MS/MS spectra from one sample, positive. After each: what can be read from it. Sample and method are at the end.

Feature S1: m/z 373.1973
- '70.065': 17 [C4H8N+]
- '72.081': 16 [C4H10N+]
- '84.081': 78 [C5H10N+]
- '86.097': 100 [C5H12N+]
- '129.103': 43 [C6H13N2O+]
- '130.087': 30 [C6H12NO2+]
- '152.071': 12 [C8H10NO2+]
- '192.112': 23
- '199.181': 34 [C11H23N2O+]
- '281.150': 40 [C14H21N2O4+]
- '297.181': 70 [C15H25N2O4+]
- '298.184': 12
- '323.160': 24 [C16H23N2O5+]
- '341.172': 18 [C16H25N2O6+]
-> Ion formula probably C17H29N2O7+. (p = 0.64). Eluted at 1.6 min.

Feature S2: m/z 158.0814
- '70.065': 15 [C4H8N+]
- '84.045': 15 [C4H6NO+]
- '86.060': 8 [C4H8NO+]
- '86.097': 38 [C5H12N+]
- '98.060': 41 [C5H8NO+]
- '100.076': 100 [C5H10NO+]
- '106.992': 8
- '112.076': 69 [C6H10NO+]
- '112.112': 16
- '113.964': 11
- '125.003': 8
- '140.071': 42 [C7H10NO2+]
- '142.123': 42
- '158.081': 88 [C7H12NO3+ precursor]
-> C7H12NO3+; most likely C7H11NO3 as [M+H]+. No structure assigned. (p = 0.87). Eluted at 0.5 min.
Chance of each structure for C7H11NO3 [M+H]+: N-acetylproline, CC(=O)N1CCCC1C(=O)O: 19%; something else: 81%

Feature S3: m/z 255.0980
- '70.065': 32 [C4H8N+]
- '84.081': 24 [C5H10N+]
- '95.060': 59 [C5H7N2+]
- '110.072': 100
- '112.076': 36 [C6H10NO+]
- '112.087': 57
- '116.071': 27 [C5H10NO2+]
- '120.081': 36 [C8H10N+]
- '140.071': 35 [C7H10NO2+]
- '147.092': 21 [C9H11N2+]
- '156.077': 88
- '164.071': 66 [C9H10NO2+]
- '191.082': 50 [C10H11N2O2+]
- '255.098': 31 [C11H15N2O5+ precursor]
-> Ion formula probably C11H15N2O5+. (p = 0.81). Eluted at 1.2 min.

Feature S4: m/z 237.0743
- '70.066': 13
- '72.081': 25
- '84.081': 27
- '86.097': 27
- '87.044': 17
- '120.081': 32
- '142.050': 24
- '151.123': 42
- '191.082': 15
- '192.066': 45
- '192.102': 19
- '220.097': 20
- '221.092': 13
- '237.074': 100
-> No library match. No formula scored well. By mass alone: 142.050 C6H8NO3+, 87.044 C4H7O2+, 86.097 C5H12N+, 84.081 C5H10N+, 72.081 C4H10N+, 70.066 C4H8N+. Eluted at 1.2 min.

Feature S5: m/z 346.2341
- '70.065': 3
- '72.081': 5 [C4H10N+]
- '84.081': 3
- '86.097': 100 [C5H12N+]
- '87.100': 5
- '116.071': 8 [C5H10NO2+]
- '155.118': 3
- '199.181': 39 [C11H23N2O+]
- '200.185': 5
- '203.122': 3
- '215.139': 8 [C10H19N2O3+]
- '227.176': 15 [C12H23N2O2+]
- '233.150': 5 [C10H21N2O4+]
- '328.223': 3
-> [M+H]+ of C16H31N3O5; a weak lead is Leu-Leu-Thr, CC(C)CC(N)C(=O)NC(CC(C)C)C(=O)NC(C(=O)O)C(C)O or something close to it. Likely class: Polypeptides. (p = 0.51). Eluted at 1.6 min.

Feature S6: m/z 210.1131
- '69.070': 4 [C5H9+]
- '73.029': 3 [C3H5O2+]
- '73.065': 2 [C4H9O+]
- '87.044': 1
- '96.045': 34 [C5H6NO+]
- '97.048': 1
- '137.060': 1
- '147.092': 2
- '165.055': 2 [C9H9O3+]
- '165.103': 5
- '175.087': 2
- '193.098': 7
- '194.082': 1
- '210.113': 100 [C11H16NO3+ precursor]
-> Ion formula probably C11H16NO3+. (p = 0.68). Eluted at 1.5 min.
Chance of each structure for C11H15NO3 [M+H]+: 6-(4-oxo-1-pyridinyl)hexanoic acid, O=C(O)CCCCCn1ccc(=O)cc1: 11%; 2-(3-hydroxypyridin-1-ium-1-yl)-4-methylpentanoate, CC(C)CC(C(=O)[O-])[n+]1cccc(O)c1: 9%; something else: 80%

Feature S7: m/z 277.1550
- '81.034': 10 [C5H5O+]
- '84.081': 6 [C5H10N+]
- '97.064': 28
- '98.071': 32
- '120.081': 5 [C8H10N+]
- '132.045': 11 [C8H6NO+]
- '146.060': 14 [C9H8NO+]
- '186.092': 14 [C12H12NO+]
- '190.087': 30 [C11H12NO2+]
- '218.081': 100 [C12H12NO3+]
- '219.085': 12
- '230.082': 5
- '260.091': 6
- '277.155': 82 [C15H21N2O3+ precursor]
-> Ion formula probably C15H21N2O3+. (p = 0.82). Eluted at 1.3 min.

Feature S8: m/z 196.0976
- '70.065': 40 [C4H8N+]
- '107.049': 23 [C7H7O+]
- '112.087': 17
- '120.081': 13 [C8H10N+]
- '132.045': 32 [C8H6NO+]
- '135.044': 33 [C8H7O2+]
- '140.046': 38
- '150.092': 15 [C9H12NO+]
- '151.039': 32 [C8H7O3+]
- '152.071': 30 [C8H10NO2+]
- '153.055': 12 [C8H9O3+]
- '178.087': 20 [C10H12NO2+]
- '179.082': 20
- '196.098': 100 [C10H14NO3+ precursor]
-> Ion formula probably C10H14NO3+. (p = 0.78). Eluted at 0.8 min.

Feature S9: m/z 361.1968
- '72.081': 12 [C4H10N+]
- '84.081': 10 [C5H10N+]
- '86.097': 100 [C5H12N+]
- '87.100': 10
- '116.071': 15 [C5H10NO2+]
- '164.107': 24 [C10H14NO+]
- '181.098': 25 [C9H13N2O2+]
- '182.118': 10 [C10H16NO2+]
- '199.181': 31 [C11H23N2O+]
- '200.129': 68 [C10H18NO3+]
- '227.175': 11 [C12H23N2O2+]
- '307.166': 49 [C16H23N2O4+]
- '309.181': 30
- '325.176': 35 [C16H25N2O5+]
-> C16H29N2O7+; most likely C16H28N2O7 as [M+H]+. No structure assigned. Likely class: Carboxylic acids and derivatives. (p = 0.88). Eluted at 1.4 min.

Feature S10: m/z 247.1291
- '56.050': 38 [C3H6N+]
- '70.065': 28 [C4H8N+]
- '72.081': 13 [C4H10N+]
- '84.081': 13 [C5H10N+]
- '86.097': 80 [C5H12N+]
- '88.039': 34 [C3H6NO2+]
- '104.053': 70
- '116.071': 100 [C5H10NO2+]
- '132.102': 65 [C6H14NO2+]
- '134.082': 25 [C5H12NO3+]
- '141.103': 18 [C7H13N2O+]
- '166.087': 21 [C9H12NO2+]
- '201.124': 41 [C9H17N2O3+]
- '212.092': 19 [C10H14NO4+]
-> [M+H]+ of C10H18N2O5; a weak lead is Asp-Ile, CCC(C)C(NC(=O)C(N)CC(=O)O)C(=O)O or something close to it. Likely class: Carboxylic acids and derivatives. (p = 0.62). Eluted at 0.7 min.
Chance of each structure for C10H18N2O5 [M+H]+: Asp-Ile, CCC(C)C(NC(=O)C(N)CC(=O)O)C(=O)O: 62%; aspartylleucine, CC(C)CC(NC(=O)C(N)CC(=O)O)C(=O)O: 11%; something else: 27%

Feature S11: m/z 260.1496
- '70.066': 99 [C4H8N+]
- '84.045': 12 [C4H6NO+]
- '84.081': 14 [C5H10N+]
- '86.097': 37 [C5H12N+]
- '107.049': 46 [C7H7O+]
- '129.103': 10
- '130.050': 13 [C5H8NO3+]
- '136.076': 100 [C8H10NO+]
- '146.060': 20 [C9H8NO+]
- '155.082': 30
- '188.071': 33
- '214.061': 11
- '232.072': 48
- '233.129': 15
-> Ion formula probably C12H22NO5+. (p = 0.85). Eluted at 1.5 min.
Chance of each structure for C12H21NO5 [M+H]+: Celgosivir, CCCC(=O)OC1CN2CCC(O)C2C(O)C1O: 26%; something else: 74%

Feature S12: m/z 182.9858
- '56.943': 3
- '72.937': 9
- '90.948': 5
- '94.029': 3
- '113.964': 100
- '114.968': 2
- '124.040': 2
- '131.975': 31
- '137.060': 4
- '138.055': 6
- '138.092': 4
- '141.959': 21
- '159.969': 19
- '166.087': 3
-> Likely inorganic or metal-containing ion. (p = 0.80). Eluted at 1.4 min.

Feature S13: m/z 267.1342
- '84.081': 16 [C5H10N+]
- '88.039': 18 [C3H6NO2+]
- '90.055': 15 [C3H8NO2+]
- '95.060': 78 [C5H7N2+]
- '96.045': 63 [C5H6NO+]
- '112.087': 28
- '136.076': 19 [C8H10NO+]
- '149.071': 10 [C8H9N2O+]
- '166.086': 11 [C9H12NO2+]
- '196.097': 22 [C10H14NO3+]
- '249.069': 13
- '250.108': 12 [C13H16NO4+]
- '250.155': 22
- '267.134': 100 [C13H19N2O4+ precursor]
-> Ion formula probably C13H19N2O4+. (p = 0.83). Eluted at 1.3 min.
Chance of each structure for C13H18N2O4 [M+H]+: 2-(4-aminobutanoylamino)-3-(4-hydroxyphenyl)propanoic acid, NCCCC(=O)NC(Cc1ccc(O)cc1)C(=O)O: 13%; something else: 87%

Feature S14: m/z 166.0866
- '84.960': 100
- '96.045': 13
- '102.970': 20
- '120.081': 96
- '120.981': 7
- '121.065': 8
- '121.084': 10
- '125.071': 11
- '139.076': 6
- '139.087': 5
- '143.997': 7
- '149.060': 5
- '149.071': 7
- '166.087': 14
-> The ion is C9H12NO2+. Some main peaks are unassigned, so the spectrum may be mixed. Eluted at 1.4 min.

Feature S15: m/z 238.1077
- '72.081': 8 [C4H10N+]
- '84.081': 9 [C5H10N+]
- '87.044': 26 [C4H7O2+]
- '108.081': 9 [C7H10N+]
- '136.076': 41 [C8H10NO+]
- '140.035': 9 [C6H6NO3+]
- '152.071': 27 [C8H10NO2+]
- '165.055': 23 [C9H9O3+]
- '182.082': 27 [C9H12NO3+]
- '192.077': 8
- '193.098': 19
- '220.072': 9
- '222.113': 15
- '238.108': 100 [C12H16NO4+ precursor]
-> [M+H]+ of C12H15NO4; best candidate, uncertain: 3-(4-hydroxyphenyl)-2-(propanoylamino)propanoic acid, CCC(=O)NC(Cc1ccc(O)cc1)C(=O)O. (p = 0.52). Eluted at 0.4 min.
Chance of each structure for C12H15NO4 [M+H]+: 3-(4-hydroxyphenyl)-2-(propanoylamino)propanoic acid, CCC(=O)NC(Cc1ccc(O)cc1)C(=O)O: 52%; something else: 48%

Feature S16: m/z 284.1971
- '56.050': 52 [C3H6N+]
- '81.045': 17 [C4H5N2+]
- '84.081': 13 [C5H10N+]
- '107.061': 22 [C6H7N2+]
- '124.087': 24 [C6H10N3+]
- '125.071': 26 [C6H9N2O+]
- '142.098': 28 [C6H12N3O+]
- '183.113': 18 [C9H15N2O2+]
- '208.061': 20
- '248.176': 24 [C14H22N3O+]
- '250.071': 18
- '266.186': 100 [C14H24N3O2+]
- '267.190': 13
- '284.197': 75 [C14H26N3O3+ precursor]
-> C14H26N3O3+; most likely C14H25N3O3 as [M+H]+. No structure assigned. (p = 0.88). Eluted at 0.7 min.
Chance of each structure for C14H25N3O3 [M+H]+: CCCCCC(O)CC(=O)NC(CO)Cc1cnc[nH]1 (in silico): 6%; O=C(CCCCCCCO)NC(CO)Cc1cnc[nH]1 (in silico): 3%; CCC(O)CCCCC(=O)NC(CO)Cc1cnc[nH]1 (in silico): 3%; something else: 88%

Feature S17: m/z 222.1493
- '55.055': 7 [C4H7+]
- '72.081': 10 [C4H10N+]
- '101.060': 13 [C5H9O2+]
- '108.045': 11 [C6H6NO+]
- '114.103': 17
- '122.097': 38 [C8H12N+]
- '124.076': 9 [C7H10NO+]
- '155.975': 6
- '176.071': 6
- '177.055': 5
- '194.057': 10
- '200.973': 8
- '206.118': 6 [C12H16NO2+]
- '222.149': 100 [C13H20NO2+ precursor]
-> Ion formula probably C13H20NO2+. (p = 0.83). Eluted at 1.5 min.

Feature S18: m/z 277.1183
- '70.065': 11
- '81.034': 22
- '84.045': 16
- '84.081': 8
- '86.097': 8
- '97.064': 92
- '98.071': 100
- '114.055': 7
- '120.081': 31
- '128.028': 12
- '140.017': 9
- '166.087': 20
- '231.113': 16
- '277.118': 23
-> Ion formula probably C14H17N2O4+. Eluted at 1.1 min.

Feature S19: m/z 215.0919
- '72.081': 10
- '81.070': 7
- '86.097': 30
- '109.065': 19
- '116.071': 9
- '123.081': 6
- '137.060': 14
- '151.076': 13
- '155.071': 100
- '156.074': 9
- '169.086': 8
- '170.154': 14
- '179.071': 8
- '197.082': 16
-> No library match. No formula scored well. Mass differences fit H2O to 197.082, C2H4O2 to 155.071, CH2O2 + H2O to 151.076. By mass alone: 155.071 C8H11O3+, 137.060 C8H9O2+, 123.081 C8H11O+, 109.065 C7H9O+, 81.070 C6H9+, 72.081 C4H10N+. Eluted at 1.2 min.

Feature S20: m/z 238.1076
- '86.097': 5 [C5H12N+]
- '89.060': 6 [C4H9O2+]
- '108.044': 4 [C6H6NO+]
- '120.081': 17 [C8H10N+]
- '134.097': 11 [C9H12N+]
- '166.087': 19 [C9H12NO2+]
- '178.087': 4 [C10H12NO2+]
- '192.066': 6 [C10H10NO3+]
- '192.102': 6 [C11H14NO2+]
- '193.134': 18
- '194.082': 5 [C10H12NO3+]
- '197.129': 5
- '206.082': 10 [C11H12NO3+]
- '238.107': 100 [C12H16NO4+ precursor]
-> C12H16NO4+; most likely C12H15NO4 as [M+H]+. No structure assigned. (p = 0.85). Eluted at 0.9 min.
Chance of each structure for C12H15NO4 [M+H]+: N-lactoyl-phenylalanine, CC(O)C(=O)NC(Cc1ccccc1)C(=O)O: 8%; 2-[(2-methoxyacetyl)amino]-3-phenylpropanoic acid, COCC(=O)NC(Cc1ccccc1)C(=O)O: 3%; something else: 89%

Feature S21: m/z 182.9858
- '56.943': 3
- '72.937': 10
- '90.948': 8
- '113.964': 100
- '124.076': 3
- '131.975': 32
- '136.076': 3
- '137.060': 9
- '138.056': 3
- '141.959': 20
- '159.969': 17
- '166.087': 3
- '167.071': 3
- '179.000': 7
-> Likely inorganic or metal-containing ion. (p = 0.80). Eluted at 1.2 min.

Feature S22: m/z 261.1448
- '56.050': 15 [C3H6N+]
- '84.045': 54 [C4H6NO+]
- '86.097': 100 [C5H12N+]
- '104.053': 15
- '128.071': 21 [C6H10NO2+]
- '130.050': 20 [C5H8NO3+]
- '132.102': 61 [C6H14NO2+]
- '133.032': 15
- '145.098': 24 [C6H13N2O2+]
- '150.059': 34
- '159.092': 15 [C10H11N2+]
- '167.082': 34 [C8H11N2O2+]
- '213.087': 23 [C9H13N2O4+]
- '245.092': 18
-> [M+H]+ of C11H20N2O5; a weak lead is gamma-Glutamylleucine, CC(C)CC(NC(=O)CCC(N)C(=O)O)C(=O)O or something close to it. (p = 0.63). Eluted at 1.2 min.
Chance of each structure for C11H20N2O5 [M+H]+: gamma-Glutamylleucine, CC(C)CC(NC(=O)CCC(N)C(=O)O)C(=O)O: 36%; gamma-Glu-Ile, CCC(C)C(NC(=O)CCC(N)C(=O)O)C(=O)O: 11%; 2-[[(4S)-4-amino-4-carboxybutanoyl]amino]hexanoic acid, CCCCC(NC(=O)CCC(N)C(=O)O)C(=O)O: 3%; something else: 50%

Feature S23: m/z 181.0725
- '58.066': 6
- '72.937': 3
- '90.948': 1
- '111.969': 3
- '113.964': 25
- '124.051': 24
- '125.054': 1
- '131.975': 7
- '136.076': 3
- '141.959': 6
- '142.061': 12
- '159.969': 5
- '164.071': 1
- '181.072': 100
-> The ion is C7H9N4O2+. Eluted at 1.0 min.

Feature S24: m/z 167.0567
- '83.061': 1
- '84.960': 8
- '102.970': 1
- '110.035': 26 [C4H4N3O+]
- '111.038': 1
- '120.081': 12
- '121.065': 1
- '121.084': 1
- '125.071': 3
- '126.055': 1
- '128.046': 6 [C4H6N3O2+]
- '139.076': 2
- '150.055': 1
- '167.057': 100 [C6H7N4O2+ precursor]
-> Likely 1-Methylxanthine, Cn1c(=O)[nH]c2nc[nH]c2c1=O (C6H6N4O2, [M+H]+). (p = 0.74). Eluted at 1.0 min.
Chance of each structure for C6H6N4O2 [M+H]+: 1-Methylxanthine, Cn1c(=O)[nH]c2nc[nH]c2c1=O: 74%; something else: 26%

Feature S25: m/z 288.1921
- '70.065': 15 [C4H8N+]
- '72.081': 100 [C4H10N+]
- '84.081': 33 [C5H10N+]
- '86.097': 35 [C5H12N+]
- '107.049': 25 [C7H7O+]
- '129.103': 15 [C6H13N2O+]
- '143.118': 66 [C7H15N2O+]
- '144.102': 58 [C7H14NO2+]
- '165.055': 19
- '171.113': 47 [C8H15N2O2+]
- '189.124': 33 [C8H17N2O3+]
- '225.102': 16
- '261.055': 27
- '271.108': 98
-> Ion formula probably C13H26N3O4+. (p = 0.59). Eluted at 1.0 min.
Chance of each structure for C13H25N3O4 [M+H]+: Gly-Ile-Val, CCC(C)C(NC(=O)CN)C(=O)NC(C(=O)O)C(C)C: 6%; Gly-Leu-Val, CC(C)CC(NC(=O)CN)C(=O)NC(C(=O)O)C(C)C: 6%; Val-Ala-Val, CC(NC(=O)C(N)C(C)C)C(=O)NC(C(=O)O)C(C)C: 5%; Ala-Val-Val, CC(N)C(=O)NC(C(=O)NC(C(=O)O)C(C)C)C(C)C: 5%; something else: 78%

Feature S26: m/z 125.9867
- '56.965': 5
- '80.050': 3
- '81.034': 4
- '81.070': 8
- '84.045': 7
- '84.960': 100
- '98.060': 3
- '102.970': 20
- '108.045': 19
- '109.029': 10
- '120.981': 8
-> Probably not a sample metabolite as such: calcium adduct ion, CaC3H4NO2+. (p = 0.65). Eluted at 1.5 min.

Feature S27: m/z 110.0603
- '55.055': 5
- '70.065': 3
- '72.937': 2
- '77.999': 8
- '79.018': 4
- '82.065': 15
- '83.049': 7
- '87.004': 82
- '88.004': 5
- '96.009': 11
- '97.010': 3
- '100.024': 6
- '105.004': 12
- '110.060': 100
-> The ion is C6H8NO+. Possibly formed in the source. Eluted at 1.3 min.

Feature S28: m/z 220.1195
- '72.081': 6 [C4H10N+]
- '74.060': 2 [C3H8NO+]
- '84.045': 1 [C4H6NO+]
- '84.081': 2 [C5H10N+]
- '86.097': 7
- '128.071': 2
- '136.062': 3 [C5H6N5+ protonated adenine]
- '138.055': 2
- '148.062': 18 [C6H6N5+]
- '160.062': 6 [C7H6N5+]
- '189.036': 2
- '199.021': 2
- '202.109': 8 [C10H12N5+]
- '220.119': 100 [C10H14N5O+ precursor]
-> Likely Zeatin, CC(=CCNc1nc[nH]c2ncnc1-2)CO (C10H13N5O, [M+H]+). Likely class: Imidazopyrimidines. (p = 0.80). Eluted at 0.3 min.
Chance of each structure for C10H13N5O [M+H]+: Zeatin, CC(=CCNc1nc[nH]c2ncnc1-2)CO: 80%; something else: 20%

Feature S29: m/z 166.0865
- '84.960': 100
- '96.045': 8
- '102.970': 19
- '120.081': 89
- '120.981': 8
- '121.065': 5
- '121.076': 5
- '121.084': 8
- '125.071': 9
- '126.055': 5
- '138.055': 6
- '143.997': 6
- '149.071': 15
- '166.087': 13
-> The ion is C9H12NO2+. Some main peaks are unassigned, so the spectrum may be mixed. Eluted at 1.6 min.

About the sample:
Species: Homo sapiens
Acquired on: Q Exactive
Preparation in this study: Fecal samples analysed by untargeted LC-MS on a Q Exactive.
Clinical group: inflammatory bowel disease
Material: feces
Data set: IBD Stool Samples Metabolomics
Tags: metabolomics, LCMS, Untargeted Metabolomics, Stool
